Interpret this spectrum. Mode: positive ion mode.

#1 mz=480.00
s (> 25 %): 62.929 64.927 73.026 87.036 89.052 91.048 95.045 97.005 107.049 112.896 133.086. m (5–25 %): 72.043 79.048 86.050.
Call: Reads as inorganic or metal-containing ion. This scan alone may not settle the call. Confidence 0.78. RT = 7.1 min

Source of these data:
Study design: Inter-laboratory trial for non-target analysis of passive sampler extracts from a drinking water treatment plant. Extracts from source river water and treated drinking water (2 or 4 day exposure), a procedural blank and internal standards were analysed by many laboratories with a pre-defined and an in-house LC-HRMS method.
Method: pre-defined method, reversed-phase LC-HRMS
Run type: blank
